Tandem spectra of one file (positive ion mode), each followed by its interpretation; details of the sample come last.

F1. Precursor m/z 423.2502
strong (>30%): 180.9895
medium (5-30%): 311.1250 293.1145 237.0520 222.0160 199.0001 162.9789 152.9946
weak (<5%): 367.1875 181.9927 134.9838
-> Likely dibutyl 2-dibutoxyphosphorylbutanedioate, CCCCOC(=O)CC(C(=O)OCCCC)P(=O)(OCCCC)OCCCC (C20H39O7P, [M+H]+). Retention 447 s.
Candidates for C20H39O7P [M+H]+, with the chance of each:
dibutyl 2-dibutoxyphosphorylbutanedioate, CCCCOC(=O)CC(C(=O)OCCCC)P(=O)(OCCCC)OCCCC, p=0.75
something else, p=0.25

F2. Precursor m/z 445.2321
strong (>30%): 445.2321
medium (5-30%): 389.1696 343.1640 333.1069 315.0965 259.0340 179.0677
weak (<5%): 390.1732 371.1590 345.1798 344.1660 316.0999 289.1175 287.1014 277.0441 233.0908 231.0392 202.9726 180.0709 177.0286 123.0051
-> Mass differences fit C4H8 to 389.1696. Fragments: 389.1696 C16H31NaO7P+, 343.1640 C15H29NaO5P+, 333.1069 C12H23NaO7P+, 315.0965 C12H21NaO6P+, 259.0340 C8H13NaO6P+, 179.0677 C8H12NaO3+. [M+Na]+ of C20H39O7P; best candidate, uncertain: dibutyl 2-dibutoxyphosphorylbutanedioate, CCCCOC(=O)CC(C(=O)OCCCC)P(=O)(OCCCC)OCCCC. Likely class: Organic phosphonic acids and derivatives. Retention 447 s.
Candidates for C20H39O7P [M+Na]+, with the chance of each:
dibutyl 2-dibutoxyphosphorylbutanedioate, CCCCOC(=O)CC(C(=O)OCCCC)P(=O)(OCCCC)OCCCC, p=0.54
CC(C)COC(=O)CC(C(=O)OCC(C)C)P(=O)(OCC(C)C)OCC(C)C (in silico), p=0.06
something else, p=0.40

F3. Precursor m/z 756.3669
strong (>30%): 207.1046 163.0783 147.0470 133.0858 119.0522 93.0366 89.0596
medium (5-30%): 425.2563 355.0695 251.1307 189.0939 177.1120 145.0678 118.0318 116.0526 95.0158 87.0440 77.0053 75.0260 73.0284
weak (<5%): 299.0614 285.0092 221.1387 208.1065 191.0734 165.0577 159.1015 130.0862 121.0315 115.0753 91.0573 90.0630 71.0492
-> Low-mass fragments fit 89.0596 C4H9O2+, 87.0440 C4H7O2+, 73.0284 C3H5O2+. Often a marker: 89.0596 (polyethylene glycol unit); isomers are possible. Retention 447 s.

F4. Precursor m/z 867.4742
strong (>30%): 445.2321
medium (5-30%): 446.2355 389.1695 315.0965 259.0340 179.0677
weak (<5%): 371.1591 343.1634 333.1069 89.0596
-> Main product ions: 445.2321 C20H39NaO7P+, 389.1695 C16H31NaO7P+, 315.0965 C12H21NaO6P+, 259.0340 C8H13NaO6P+, 179.0677 C8H12NaO3+. Ion formula probably C40H78NaO14P2+. Retention 448 s.

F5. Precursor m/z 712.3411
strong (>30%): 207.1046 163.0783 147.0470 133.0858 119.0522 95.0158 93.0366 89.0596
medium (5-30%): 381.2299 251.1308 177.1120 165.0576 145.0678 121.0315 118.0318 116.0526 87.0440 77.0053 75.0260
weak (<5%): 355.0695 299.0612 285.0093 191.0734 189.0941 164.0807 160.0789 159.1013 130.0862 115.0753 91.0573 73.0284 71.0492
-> Low-mass fragments fit 89.0596 C4H9O2+, 87.0440 C4H7O2+. Often a marker: 89.0596 (polyethylene glycol unit); isomers are possible. Retention 448 s.

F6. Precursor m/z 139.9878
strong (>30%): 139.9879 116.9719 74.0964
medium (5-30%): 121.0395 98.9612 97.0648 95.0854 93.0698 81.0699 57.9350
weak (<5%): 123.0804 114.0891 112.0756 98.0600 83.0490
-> Reads as inorganic or metal-containing ion. A better scan would help confirm this. Retention 448 s.

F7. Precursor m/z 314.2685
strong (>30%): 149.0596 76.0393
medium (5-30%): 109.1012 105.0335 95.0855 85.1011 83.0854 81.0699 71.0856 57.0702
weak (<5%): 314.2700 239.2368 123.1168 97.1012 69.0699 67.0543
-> Composition C18H36NO3+; not identified further. Likely class: Carboxylic acids and derivatives. Retention 448 s.

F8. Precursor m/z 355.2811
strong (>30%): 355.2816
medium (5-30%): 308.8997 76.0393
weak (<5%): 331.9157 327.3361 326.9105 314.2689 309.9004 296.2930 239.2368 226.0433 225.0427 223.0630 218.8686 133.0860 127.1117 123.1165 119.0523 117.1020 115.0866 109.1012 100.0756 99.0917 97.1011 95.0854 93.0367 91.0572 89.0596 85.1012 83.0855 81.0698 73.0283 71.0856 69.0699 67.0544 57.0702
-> Ion formula probably C19H40NaO4+. A better scan would help confirm this. Retention 449 s.

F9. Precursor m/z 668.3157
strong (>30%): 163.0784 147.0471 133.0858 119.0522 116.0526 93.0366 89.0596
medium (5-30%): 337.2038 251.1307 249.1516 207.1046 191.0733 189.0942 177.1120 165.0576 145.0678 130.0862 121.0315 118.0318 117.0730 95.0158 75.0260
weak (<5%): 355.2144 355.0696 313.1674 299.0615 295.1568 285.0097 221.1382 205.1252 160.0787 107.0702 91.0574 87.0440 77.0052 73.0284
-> Low-mass fragments fit 130.0862 C6H12NO2+, 89.0596 C4H9O2+. Often a marker: 89.0596 (polyethylene glycol unit); isomers are possible. Retention 449 s.

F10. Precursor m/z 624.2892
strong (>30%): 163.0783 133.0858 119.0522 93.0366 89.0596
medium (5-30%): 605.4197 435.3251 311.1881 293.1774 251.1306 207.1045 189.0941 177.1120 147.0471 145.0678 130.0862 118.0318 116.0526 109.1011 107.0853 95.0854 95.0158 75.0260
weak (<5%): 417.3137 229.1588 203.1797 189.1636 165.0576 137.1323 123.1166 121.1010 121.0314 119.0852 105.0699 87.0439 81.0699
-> Low-mass fragments fit 130.0862 C6H12NO2+, 109.1011 C8H13+, 107.0853 C8H11+, 95.0854 C7H11+, 89.0596 C4H9O2+. Often a marker: 89.0596 (polyethylene glycol unit); isomers are possible. Retention 450 s.

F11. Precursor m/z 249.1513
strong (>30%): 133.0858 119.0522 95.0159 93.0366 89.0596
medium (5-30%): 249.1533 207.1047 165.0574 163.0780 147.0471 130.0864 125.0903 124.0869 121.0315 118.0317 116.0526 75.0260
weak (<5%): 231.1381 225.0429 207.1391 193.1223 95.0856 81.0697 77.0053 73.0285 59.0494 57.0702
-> Mass differences fit C3H6 to 207.1047. Low-mass fragments fit 89.0596 C4H9O2+. Often a marker: 89.0596 (polyethylene glycol unit); isomers are possible. Formula candidates: C12H25O3S+ (70% of fragment height). The first would be C12H24O3S as [M+H]+. Retention 451 s.

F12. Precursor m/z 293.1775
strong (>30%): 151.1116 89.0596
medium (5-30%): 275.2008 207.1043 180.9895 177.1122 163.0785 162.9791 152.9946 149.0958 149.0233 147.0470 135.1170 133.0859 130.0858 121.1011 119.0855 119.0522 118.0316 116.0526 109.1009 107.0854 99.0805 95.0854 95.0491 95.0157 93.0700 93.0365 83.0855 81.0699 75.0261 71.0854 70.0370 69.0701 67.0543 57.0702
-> Fragment formulas: 151.1116 C10H15O+, 95.0854 C7H11+. Ion formula probably C17H25O4+. Retention 451 s.

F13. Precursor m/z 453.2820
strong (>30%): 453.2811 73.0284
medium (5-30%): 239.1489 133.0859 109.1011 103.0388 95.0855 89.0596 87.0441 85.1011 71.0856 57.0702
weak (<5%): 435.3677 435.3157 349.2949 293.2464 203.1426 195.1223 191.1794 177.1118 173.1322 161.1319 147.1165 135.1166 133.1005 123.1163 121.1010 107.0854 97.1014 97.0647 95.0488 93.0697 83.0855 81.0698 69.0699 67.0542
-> Ion formula probably C23H42NaO7+. Retention 453 s.

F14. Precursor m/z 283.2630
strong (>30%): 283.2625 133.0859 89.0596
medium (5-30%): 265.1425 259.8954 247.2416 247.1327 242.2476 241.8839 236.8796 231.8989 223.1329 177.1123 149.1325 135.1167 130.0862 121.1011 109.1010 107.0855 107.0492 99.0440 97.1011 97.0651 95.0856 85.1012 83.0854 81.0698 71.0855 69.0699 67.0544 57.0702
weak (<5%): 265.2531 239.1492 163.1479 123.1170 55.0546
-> Mass differences fit 2 H2O to 247.2416. Tentatively the lipid FA 18:1 (C18H34O2, [M+H]+). Retention 454 s.

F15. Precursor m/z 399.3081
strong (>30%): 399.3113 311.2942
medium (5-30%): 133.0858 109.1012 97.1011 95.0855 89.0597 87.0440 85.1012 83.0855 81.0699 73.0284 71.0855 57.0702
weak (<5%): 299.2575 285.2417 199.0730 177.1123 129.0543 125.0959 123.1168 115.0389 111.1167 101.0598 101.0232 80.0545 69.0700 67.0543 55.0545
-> Low-mass fragments fit 109.1012 C8H13+, 95.0855 C7H11+, 89.0597 C4H9O2+, 87.0440 C4H7O2+, 81.0699 C6H9+, 73.0284 C3H5O2+, 71.0855 C5H11+, 57.0702 C4H9+. Formula candidates: C21H44NaO5+ (100% of fragment height). Retention 459 s.

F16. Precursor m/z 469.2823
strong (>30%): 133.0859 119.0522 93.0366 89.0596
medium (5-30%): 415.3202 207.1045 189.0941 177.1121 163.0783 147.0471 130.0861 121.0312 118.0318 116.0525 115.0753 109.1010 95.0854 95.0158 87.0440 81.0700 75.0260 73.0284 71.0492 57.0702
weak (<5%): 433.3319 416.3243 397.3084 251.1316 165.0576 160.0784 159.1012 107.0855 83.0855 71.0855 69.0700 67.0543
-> Low-mass fragments fit 130.0861 C6H12NO2+, 115.0753 C6H11O2+, 109.1010 C8H13+, 95.0854 C7H11+, 89.0596 C4H9O2+, 87.0440 C4H7O2+, 73.0284 C3H5O2+, 71.0492 C4H7O+. Often a marker: 89.0596 (polyethylene glycol unit); isomers are possible. Formula candidates: C22H45O8S+ (83% of fragment height). Retention 461 s.

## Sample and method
Source given for the study: built environment
Mass spectrometer: Q Exactive
Run details: extract: 50% ethanol; method: C18 positive ESI Q Exactive Plus; material: metal surface swab; setting: research building; surface location: WomensRestroom_DoorHandle
Title: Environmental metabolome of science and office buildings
